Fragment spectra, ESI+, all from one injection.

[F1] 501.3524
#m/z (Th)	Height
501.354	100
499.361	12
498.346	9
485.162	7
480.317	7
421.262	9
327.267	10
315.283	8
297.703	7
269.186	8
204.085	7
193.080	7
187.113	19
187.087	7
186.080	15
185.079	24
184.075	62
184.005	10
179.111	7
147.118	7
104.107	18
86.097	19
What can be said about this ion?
Small ions: 104.107 C5H14NO+, 86.097 C5H12N+. Often a marker: 104.107 (choline); isomers are possible. tR 229 s.

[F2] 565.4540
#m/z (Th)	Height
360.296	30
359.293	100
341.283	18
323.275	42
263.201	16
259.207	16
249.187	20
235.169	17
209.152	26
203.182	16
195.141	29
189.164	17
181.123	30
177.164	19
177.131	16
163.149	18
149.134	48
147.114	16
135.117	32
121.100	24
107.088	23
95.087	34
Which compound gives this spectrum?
Small ions: 163.149 C12H19+, 135.117 C10H15+. tR 253 s.

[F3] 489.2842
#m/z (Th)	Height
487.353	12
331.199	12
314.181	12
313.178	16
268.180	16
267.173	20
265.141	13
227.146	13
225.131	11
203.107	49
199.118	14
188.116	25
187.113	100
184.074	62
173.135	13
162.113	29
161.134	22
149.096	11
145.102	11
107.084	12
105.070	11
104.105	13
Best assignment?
Small ions: 161.134 C12H17+, 145.102 C11H13+. tR 189 s.

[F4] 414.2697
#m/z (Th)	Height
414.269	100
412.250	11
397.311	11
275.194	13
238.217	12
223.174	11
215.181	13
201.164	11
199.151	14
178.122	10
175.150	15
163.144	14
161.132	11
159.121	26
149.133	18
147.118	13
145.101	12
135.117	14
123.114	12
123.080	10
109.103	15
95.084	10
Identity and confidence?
Tentative composition C24H38NaO4+. The selected precursor is its M+1 isotope peak. tR 179 s.

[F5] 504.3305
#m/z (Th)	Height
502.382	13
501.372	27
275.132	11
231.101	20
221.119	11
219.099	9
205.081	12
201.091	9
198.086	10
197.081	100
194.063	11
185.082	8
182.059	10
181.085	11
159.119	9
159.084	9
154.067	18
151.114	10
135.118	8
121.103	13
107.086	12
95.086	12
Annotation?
Tentative composition C29H46NO6+. tR 327 s.
Assigned peaks: 95.086 = C7H11+; 107.086 = C8H11+; 135.118 = C10H15+; 154.067 = C11H8N+; 181.085 = C10H13O3+; 182.059 = C12H8NO+; 185.082 = C9H13O4+; 197.081 = C10H13O4+; 201.091 = C13H13O2+; 221.119 = C13H17O3+; 231.101 = C14H15O3+

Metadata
Source: Mus musculus
Mass spectrometer: impact
Genotype: ApoE knockout
Material: feces
Data set: ApoE-Knockout Mice Hypoxia Antibiotics
